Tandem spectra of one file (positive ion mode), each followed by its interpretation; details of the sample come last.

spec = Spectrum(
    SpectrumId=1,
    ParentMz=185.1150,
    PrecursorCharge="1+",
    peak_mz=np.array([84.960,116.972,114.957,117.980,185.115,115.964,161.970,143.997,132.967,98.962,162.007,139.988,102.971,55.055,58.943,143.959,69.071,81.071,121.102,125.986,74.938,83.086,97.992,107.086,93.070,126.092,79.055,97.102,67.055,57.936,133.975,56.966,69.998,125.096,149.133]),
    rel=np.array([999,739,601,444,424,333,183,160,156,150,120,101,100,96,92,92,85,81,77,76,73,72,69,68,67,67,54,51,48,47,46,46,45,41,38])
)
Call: Likely inorganic or metal-containing ion. This scan alone may not settle the call. Observed at 221 s.

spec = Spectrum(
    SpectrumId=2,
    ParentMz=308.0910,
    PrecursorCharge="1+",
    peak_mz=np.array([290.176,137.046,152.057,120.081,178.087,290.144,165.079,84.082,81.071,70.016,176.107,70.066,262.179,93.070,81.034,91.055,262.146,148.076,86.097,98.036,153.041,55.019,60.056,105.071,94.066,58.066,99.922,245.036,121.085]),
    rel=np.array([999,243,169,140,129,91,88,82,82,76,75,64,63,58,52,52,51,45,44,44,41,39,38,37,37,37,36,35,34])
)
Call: By mass alone: 120.081 C8H10N+, 93.070 C7H9+, 91.055 C7H7+, 84.082 C5H10N+, 81.071 C6H9+, 70.066 C4H8N+. No formula scored well. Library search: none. Observed at 220 s.

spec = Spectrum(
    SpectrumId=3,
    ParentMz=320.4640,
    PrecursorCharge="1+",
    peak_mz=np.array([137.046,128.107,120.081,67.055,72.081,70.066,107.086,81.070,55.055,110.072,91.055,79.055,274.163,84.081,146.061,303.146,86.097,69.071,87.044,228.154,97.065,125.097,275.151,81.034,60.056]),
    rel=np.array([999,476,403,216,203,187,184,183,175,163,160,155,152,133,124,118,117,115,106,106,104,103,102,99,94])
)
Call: By mass alone: 120.081 C8H10N+, 107.086 C8H11+, 91.055 C7H7+, 87.044 C4H7O2+, 86.097 C5H12N+, 84.081 C5H10N+, 81.070 C6H9+, 79.055 C6H7+, 72.081 C4H10N+, 70.066 C4H8N+, 69.071 C5H9+, 67.055 C5H7+, 55.055 C4H7+. Often a marker: 120.081 (phenylalanine immonium), 91.055 (benzyl or tropylium), 70.066 (proline immonium); isomers are possible. No formula scored well. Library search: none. Observed at 221 s.

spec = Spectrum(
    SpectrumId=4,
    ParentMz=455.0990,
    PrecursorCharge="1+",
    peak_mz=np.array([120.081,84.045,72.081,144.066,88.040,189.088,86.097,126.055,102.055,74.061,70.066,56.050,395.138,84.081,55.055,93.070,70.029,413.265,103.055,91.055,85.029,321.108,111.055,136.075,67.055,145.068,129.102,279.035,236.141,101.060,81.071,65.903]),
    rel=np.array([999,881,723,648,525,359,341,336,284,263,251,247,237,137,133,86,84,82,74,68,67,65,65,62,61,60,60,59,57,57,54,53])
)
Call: By mass alone: 144.066 C6H10NO3+, 120.081 C8H10N+, 103.055 C8H7+, 102.055 C4H8NO2+, 93.070 C7H9+, 91.055 C7H7+, 88.040 C3H6NO2+, 86.097 C5H12N+, 85.029 C4H5O2+, 84.081 C5H10N+, 84.045 C4H6NO+, 81.071 C6H9+, 74.061 C3H8NO+, 72.081 C4H10N+, 70.066 C4H8N+, 70.029 C3H4NO+, 67.055 C5H7+, 56.050 C3H6N+, 55.055 C4H7+. Often a marker: 120.081 (phenylalanine immonium), 86.097 (leucine or isoleucine immonium), 84.045 (glutamate or glutamine fragment); isomers are possible. No formula scored well. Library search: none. Observed at 222 s.

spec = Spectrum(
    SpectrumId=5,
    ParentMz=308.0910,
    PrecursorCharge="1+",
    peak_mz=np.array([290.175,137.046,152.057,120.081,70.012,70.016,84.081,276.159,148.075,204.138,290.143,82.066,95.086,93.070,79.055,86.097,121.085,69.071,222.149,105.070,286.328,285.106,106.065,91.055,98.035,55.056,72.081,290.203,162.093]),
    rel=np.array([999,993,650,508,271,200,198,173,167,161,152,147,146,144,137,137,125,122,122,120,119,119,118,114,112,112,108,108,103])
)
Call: By mass alone: 120.081 C8H10N+, 105.070 C8H9+, 95.086 C7H11+, 93.070 C7H9+, 91.055 C7H7+, 86.097 C5H12N+, 84.081 C5H10N+, 82.066 C5H8N+, 79.055 C6H7+, 72.081 C4H10N+, 69.071 C5H9+, 55.056 C4H7+. Often a marker: 120.081 (phenylalanine immonium), 84.081 (lysine or pipecolate immonium); isomers are possible. No formula scored well. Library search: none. Observed at 222 s.

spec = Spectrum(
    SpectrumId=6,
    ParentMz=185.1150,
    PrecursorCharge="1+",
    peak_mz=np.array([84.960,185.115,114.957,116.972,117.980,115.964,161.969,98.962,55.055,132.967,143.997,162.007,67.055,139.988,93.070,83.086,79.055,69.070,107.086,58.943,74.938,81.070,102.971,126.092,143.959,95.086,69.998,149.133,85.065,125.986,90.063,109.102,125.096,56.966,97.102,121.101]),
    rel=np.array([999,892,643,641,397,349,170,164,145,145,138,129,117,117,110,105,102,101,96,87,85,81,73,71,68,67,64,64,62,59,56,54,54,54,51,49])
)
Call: Likely inorganic or metal-containing ion. This scan alone may not settle the call. Observed at 218 s.

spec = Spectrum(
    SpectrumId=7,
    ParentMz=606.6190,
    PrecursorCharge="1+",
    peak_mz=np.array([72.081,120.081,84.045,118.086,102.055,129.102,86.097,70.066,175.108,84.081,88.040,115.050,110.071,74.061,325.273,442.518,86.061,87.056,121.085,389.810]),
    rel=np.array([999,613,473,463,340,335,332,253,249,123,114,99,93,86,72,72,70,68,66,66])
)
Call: By mass alone: 120.081 C8H10N+, 118.086 C5H12NO2+, 102.055 C4H8NO2+, 88.040 C3H6NO2+, 87.056 C3H7N2O+, 86.097 C5H12N+, 86.061 C4H8NO+, 84.081 C5H10N+, 84.045 C4H6NO+, 74.061 C3H8NO+, 72.081 C4H10N+, 70.066 C4H8N+. Often a marker: 120.081 (phenylalanine immonium), 86.097 (leucine or isoleucine immonium), 84.045 (glutamate or glutamine fragment); isomers are possible. Formula candidates: C40H80NO2+ 0.44. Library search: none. Observed at 221 s.

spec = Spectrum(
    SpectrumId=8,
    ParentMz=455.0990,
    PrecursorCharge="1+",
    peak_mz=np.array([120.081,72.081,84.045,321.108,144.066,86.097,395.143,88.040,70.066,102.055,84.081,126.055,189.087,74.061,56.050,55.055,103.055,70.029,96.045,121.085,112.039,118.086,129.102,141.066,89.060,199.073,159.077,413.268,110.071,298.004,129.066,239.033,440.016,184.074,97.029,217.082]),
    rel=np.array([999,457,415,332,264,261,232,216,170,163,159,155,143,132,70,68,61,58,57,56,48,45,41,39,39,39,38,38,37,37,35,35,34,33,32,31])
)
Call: By mass alone: 144.066 C6H10NO3+, 120.081 C8H10N+, 103.055 C8H7+, 102.055 C4H8NO2+, 88.040 C3H6NO2+, 86.097 C5H12N+, 84.081 C5H10N+, 84.045 C4H6NO+, 74.061 C3H8NO+, 72.081 C4H10N+, 70.066 C4H8N+, 70.029 C3H4NO+, 56.050 C3H6N+, 55.055 C4H7+. Often a marker: 120.081 (phenylalanine immonium), 84.081 (lysine or pipecolate immonium), 84.045 (glutamate or glutamine fragment); isomers are possible. No formula scored well. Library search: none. Observed at 220 s.

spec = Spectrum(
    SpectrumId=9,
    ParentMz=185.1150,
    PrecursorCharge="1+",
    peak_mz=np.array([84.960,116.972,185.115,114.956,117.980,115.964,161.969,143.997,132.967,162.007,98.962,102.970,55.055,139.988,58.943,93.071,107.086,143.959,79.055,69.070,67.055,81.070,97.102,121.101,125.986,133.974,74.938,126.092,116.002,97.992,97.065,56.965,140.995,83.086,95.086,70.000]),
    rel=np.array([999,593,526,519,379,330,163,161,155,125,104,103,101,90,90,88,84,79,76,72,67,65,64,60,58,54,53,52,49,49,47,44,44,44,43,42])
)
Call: Likely inorganic or metal-containing ion. This scan alone may not settle the call. Observed at 220 s.

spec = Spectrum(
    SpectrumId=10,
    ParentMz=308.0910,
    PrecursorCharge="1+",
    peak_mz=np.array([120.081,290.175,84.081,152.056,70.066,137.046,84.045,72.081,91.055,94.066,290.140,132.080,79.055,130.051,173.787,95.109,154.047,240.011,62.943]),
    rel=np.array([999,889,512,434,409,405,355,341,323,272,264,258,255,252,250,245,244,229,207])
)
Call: By mass alone: 120.081 C8H10N+, 94.066 C6H8N+, 91.055 C7H7+, 84.081 C5H10N+, 84.045 C4H6NO+, 79.055 C6H7+, 72.081 C4H10N+, 70.066 C4H8N+. Often a marker: 120.081 (phenylalanine immonium), 91.055 (benzyl or tropylium), 84.081 (lysine or pipecolate immonium); isomers are possible. No formula scored well. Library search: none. Observed at 219 s.

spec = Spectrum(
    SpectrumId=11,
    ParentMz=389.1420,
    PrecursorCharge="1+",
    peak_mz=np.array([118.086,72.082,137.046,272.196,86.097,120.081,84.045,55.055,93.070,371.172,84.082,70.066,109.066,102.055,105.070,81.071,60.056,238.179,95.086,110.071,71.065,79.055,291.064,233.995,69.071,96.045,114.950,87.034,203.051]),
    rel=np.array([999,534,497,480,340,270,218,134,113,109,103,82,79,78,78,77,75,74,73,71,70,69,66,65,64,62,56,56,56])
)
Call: By mass alone: 118.086 C5H12NO2+, 105.070 C8H9+, 102.055 C4H8NO2+, 95.086 C7H11+, 93.070 C7H9+, 86.097 C5H12N+, 84.082 C5H10N+, 84.045 C4H6NO+, 81.071 C6H9+, 79.055 C6H7+, 72.082 C4H10N+, 70.066 C4H8N+, 69.071 C5H9+, 55.055 C4H7+. Often a marker: 86.097 (leucine or isoleucine immonium), 84.045 (glutamate or glutamine fragment); isomers are possible. No formula scored well. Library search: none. Observed at 219 s.

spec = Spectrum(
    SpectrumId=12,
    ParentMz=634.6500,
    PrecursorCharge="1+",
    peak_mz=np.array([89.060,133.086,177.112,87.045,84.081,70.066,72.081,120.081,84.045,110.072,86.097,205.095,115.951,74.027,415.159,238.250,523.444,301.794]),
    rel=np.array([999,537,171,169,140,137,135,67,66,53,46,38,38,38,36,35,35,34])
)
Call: By mass alone: 120.081 C8H10N+, 89.060 C4H9O2+, 87.045 C4H7O2+, 84.081 C5H10N+, 84.045 C4H6NO+, 72.081 C4H10N+, 70.066 C4H8N+. Often a marker: 89.060 (polyethylene glycol unit); isomers are possible. No formula scored well. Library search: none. Observed at 218 s.

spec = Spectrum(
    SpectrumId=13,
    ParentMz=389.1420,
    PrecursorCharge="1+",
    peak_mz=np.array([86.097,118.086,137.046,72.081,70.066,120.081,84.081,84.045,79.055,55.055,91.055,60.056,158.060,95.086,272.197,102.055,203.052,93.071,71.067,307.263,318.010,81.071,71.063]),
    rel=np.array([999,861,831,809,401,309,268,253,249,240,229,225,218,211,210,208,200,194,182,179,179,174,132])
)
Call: By mass alone: 118.086 C5H12NO2+, 102.055 C4H8NO2+, 95.086 C7H11+, 93.071 C7H9+, 91.055 C7H7+, 86.097 C5H12N+, 84.081 C5H10N+, 84.045 C4H6NO+, 81.071 C6H9+, 79.055 C6H7+, 72.081 C4H10N+, 70.066 C4H8N+, 55.055 C4H7+. Often a marker: 91.055 (benzyl or tropylium), 86.097 (leucine or isoleucine immonium), 84.081 (lysine or pipecolate immonium); isomers are possible. No formula scored well. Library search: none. Observed at 221 s.

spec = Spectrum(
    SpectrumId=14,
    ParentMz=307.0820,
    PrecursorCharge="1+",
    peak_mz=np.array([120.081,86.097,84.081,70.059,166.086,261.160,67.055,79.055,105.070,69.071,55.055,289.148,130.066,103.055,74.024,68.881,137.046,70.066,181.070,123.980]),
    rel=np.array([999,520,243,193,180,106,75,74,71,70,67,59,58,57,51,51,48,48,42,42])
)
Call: By mass alone: 130.066 C9H8N+, 120.081 C8H10N+, 105.070 C8H9+, 103.055 C8H7+, 86.097 C5H12N+, 84.081 C5H10N+, 79.055 C6H7+, 74.024 C2H4NO2+, 69.071 C5H9+, 67.055 C5H7+, 55.055 C4H7+. Often a marker: 120.081 (phenylalanine immonium), 86.097 (leucine or isoleucine immonium), 84.081 (lysine or pipecolate immonium); isomers are possible. No formula scored well. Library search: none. Observed at 222 s.

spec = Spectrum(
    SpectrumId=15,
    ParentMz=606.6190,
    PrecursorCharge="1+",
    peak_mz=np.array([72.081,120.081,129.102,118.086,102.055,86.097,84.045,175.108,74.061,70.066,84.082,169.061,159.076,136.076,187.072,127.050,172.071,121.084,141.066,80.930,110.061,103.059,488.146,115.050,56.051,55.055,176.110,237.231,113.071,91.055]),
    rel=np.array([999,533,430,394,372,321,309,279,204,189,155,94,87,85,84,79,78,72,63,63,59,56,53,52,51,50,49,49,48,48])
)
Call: By mass alone: 120.081 C8H10N+, 118.086 C5H12NO2+, 102.055 C4H8NO2+, 86.097 C5H12N+, 84.082 C5H10N+, 84.045 C4H6NO+, 74.061 C3H8NO+, 72.081 C4H10N+, 70.066 C4H8N+, 56.051 C3H6N+. Often a marker: 120.081 (phenylalanine immonium), 86.097 (leucine or isoleucine immonium), 84.082 (lysine or pipecolate immonium); isomers are possible. No formula scored well. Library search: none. Observed at 218 s.

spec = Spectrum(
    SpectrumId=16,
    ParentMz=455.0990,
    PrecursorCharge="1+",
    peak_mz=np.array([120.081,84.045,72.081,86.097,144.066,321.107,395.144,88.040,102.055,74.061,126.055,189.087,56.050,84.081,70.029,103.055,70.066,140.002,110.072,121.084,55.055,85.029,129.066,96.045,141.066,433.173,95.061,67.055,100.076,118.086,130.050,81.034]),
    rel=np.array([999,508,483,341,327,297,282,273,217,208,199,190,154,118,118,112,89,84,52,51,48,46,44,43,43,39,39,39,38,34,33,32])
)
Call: By mass alone: 120.081 C8H10N+, 103.055 C8H7+, 102.055 C4H8NO2+, 88.040 C3H6NO2+, 86.097 C5H12N+, 84.081 C5H10N+, 84.045 C4H6NO+, 74.061 C3H8NO+, 72.081 C4H10N+, 70.066 C4H8N+, 70.029 C3H4NO+, 56.050 C3H6N+. Often a marker: 120.081 (phenylalanine immonium), 86.097 (leucine or isoleucine immonium), 84.045 (glutamate or glutamine fragment); isomers are possible. No formula scored well. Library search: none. Observed at 219 s.

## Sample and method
Organism: Papio
MS platform: Q Exactive
Study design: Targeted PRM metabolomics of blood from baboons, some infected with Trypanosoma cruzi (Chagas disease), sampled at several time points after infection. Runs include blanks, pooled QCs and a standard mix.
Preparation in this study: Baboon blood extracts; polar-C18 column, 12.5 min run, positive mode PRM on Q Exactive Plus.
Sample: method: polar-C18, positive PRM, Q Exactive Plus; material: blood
Data set: Massive UTEP BB Pos PRM 04192019
